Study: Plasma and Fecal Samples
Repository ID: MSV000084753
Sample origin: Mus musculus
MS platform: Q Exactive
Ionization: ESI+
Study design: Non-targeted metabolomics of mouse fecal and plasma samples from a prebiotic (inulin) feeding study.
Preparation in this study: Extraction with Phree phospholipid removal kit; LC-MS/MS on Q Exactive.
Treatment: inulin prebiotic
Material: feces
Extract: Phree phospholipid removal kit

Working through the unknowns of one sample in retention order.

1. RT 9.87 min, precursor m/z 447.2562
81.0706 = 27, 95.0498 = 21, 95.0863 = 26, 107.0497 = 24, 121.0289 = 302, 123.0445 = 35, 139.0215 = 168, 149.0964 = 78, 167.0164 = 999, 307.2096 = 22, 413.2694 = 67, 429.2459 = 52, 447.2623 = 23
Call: Low-mass fragments fit 149.0964 C10H13O+. Ranked ion formulas (unconfirmed): C26H39O4S+ (score 0.21, explains 97%). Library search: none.

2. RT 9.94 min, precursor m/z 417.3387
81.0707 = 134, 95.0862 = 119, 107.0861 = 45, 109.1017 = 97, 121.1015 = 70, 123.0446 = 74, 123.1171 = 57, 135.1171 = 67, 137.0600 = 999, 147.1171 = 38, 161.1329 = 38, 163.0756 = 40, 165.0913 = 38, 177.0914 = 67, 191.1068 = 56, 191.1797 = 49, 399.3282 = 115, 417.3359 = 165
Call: Losses from the precursor: H2O to 399.3282. Ranked ion formulas (unconfirmed): C27H45O3+ (score 0.85, explains 100%); C24H49O3S+ (score 0.15, explains 100%). If C27H45O3+: peaks explained: 399.3282 C27H43O2+, 191.1797 C14H23+, 191.1068 C12H15O2+, 177.0914 C11H13O2+, 163.0756 C10H11O2+, 137.0600 C8H9O2+, 135.1171 C10H15+, 123.1171 C9H15+, 123.0446 C7H7O2+, 121.1015 C9H13+, 109.1017 C8H13+, 107.0861 C8H11+, 95.0862 C7H11+, 81.0707 C6H9+. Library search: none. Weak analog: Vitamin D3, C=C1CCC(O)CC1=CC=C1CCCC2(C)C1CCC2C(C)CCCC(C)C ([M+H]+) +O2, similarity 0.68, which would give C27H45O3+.

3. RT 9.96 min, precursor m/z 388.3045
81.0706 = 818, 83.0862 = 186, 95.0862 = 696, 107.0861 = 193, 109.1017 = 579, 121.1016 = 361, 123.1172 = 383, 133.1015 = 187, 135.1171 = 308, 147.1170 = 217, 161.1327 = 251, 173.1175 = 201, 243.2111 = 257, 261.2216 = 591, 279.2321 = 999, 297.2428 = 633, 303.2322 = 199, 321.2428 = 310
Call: Ion C21H42NO5+, likely [M+NH4]+ of C21H38O5; structure open. A better scan would help confirm this. Confidence 0.77.
Ranked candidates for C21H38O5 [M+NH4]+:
CCCCCCC(CC1OC1CCCCCCCC(=O)OC)OC(C)=O, p=0.12
none of these, p=0.88
Fragment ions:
81.0706 = C6H9+
83.0862 = C6H11+
95.0862 = C7H11+
107.0861 = C8H11+
109.1017 = C8H13+
121.1016 = C9H13+
123.1172 = C9H15+
133.1015 = C10H13+
135.1171 = C10H15+
147.1170 = C11H15+
161.1327 = C12H17+
173.1175 = C9H17O3+
243.2111 = C18H27+
261.2216 = C18H29O+
279.2321 = C18H31O2+
297.2428 = C18H33O3+ (C3H9NO2 lost)
303.2322 = C20H31O2+ (CH11NO3 lost)
321.2428 = C20H33O3+ (CH9NO2 lost)

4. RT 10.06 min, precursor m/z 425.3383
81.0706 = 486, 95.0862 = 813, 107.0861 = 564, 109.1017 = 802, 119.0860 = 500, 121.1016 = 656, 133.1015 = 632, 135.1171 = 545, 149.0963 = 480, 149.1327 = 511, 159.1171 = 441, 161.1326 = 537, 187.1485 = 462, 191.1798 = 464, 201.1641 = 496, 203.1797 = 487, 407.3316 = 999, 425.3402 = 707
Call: Low-mass fragments fit 161.1326 C12H17+, 159.1171 C12H15+, 149.1327 C11H17+, 135.1171 C10H15+, 133.1015 C10H13+, 121.1016 C9H13+, 119.0860 C9H11+, 109.1017 C8H13+, 107.0861 C8H11+, 95.0862 C7H11+, 81.0706 C6H9+. No formula scored well. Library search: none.

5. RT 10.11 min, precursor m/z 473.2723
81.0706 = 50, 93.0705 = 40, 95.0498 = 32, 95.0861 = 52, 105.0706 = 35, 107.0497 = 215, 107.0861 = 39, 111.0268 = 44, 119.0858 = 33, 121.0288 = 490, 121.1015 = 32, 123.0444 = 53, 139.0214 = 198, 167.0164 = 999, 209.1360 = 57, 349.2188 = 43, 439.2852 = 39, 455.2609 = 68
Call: Ion formula probably C28H41O4S+. Confidence 0.66.
Fragment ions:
81.0706 = C6H9+
95.0861 = C7H11+
107.0497 = C7H7O+
111.0268 = C6H7S+
121.0288 = C7H5O2+
123.0444 = C7H7O2+
139.0214 = C7H7OS+
167.0164 = C8H7O2S+
209.1360 = C13H21S+
455.2609 = C28H39O3S+ (H2O lost)

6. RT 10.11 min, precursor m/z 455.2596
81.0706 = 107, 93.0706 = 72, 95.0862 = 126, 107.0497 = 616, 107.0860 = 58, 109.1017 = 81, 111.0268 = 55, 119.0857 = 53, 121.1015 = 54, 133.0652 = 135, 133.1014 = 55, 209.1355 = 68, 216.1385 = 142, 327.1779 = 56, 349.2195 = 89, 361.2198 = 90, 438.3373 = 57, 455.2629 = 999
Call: Low-mass fragments fit 133.1014 C10H13+, 121.1015 C9H13+, 119.0857 C9H11+, 109.1017 C8H13+, 107.0860 C8H11+, 107.0497 C7H7O+, 95.0862 C7H11+, 93.0706 C7H9+, 81.0706 C6H9+. No formula scored well. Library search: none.

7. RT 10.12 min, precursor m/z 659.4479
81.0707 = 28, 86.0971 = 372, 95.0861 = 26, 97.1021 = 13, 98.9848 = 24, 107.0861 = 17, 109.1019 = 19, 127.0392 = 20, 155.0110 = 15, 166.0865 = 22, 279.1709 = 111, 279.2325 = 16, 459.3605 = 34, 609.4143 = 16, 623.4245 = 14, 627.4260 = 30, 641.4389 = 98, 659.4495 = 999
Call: Losses from the precursor: H2O to 641.4389. Low-mass fragments fit 95.0861 C7H11+, 86.0971 C5H12N+, 81.0707 C6H9+. No formula scored well. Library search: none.

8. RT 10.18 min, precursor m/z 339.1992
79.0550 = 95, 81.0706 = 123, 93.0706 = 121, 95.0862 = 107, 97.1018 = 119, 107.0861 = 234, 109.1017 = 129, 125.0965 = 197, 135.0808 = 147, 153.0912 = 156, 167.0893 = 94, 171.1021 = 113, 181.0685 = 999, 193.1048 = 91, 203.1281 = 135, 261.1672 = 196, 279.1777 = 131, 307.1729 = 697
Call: Losses from the precursor: CH4O to 307.1729, C2H4O2 to 279.1777. Low-mass fragments fit 171.1021 C9H15O3+, 135.0808 C9H11O+, 125.0965 C8H13O+, 109.1017 C8H13+, 107.0861 C8H11+, 97.1018 C7H13+, 95.0862 C7H11+, 93.0706 C7H9+, 81.0706 C6H9+, 79.0550 C6H7+. Ranked ion formulas (unconfirmed): C19H31O3S+ (score 0.44, explains 96%). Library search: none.
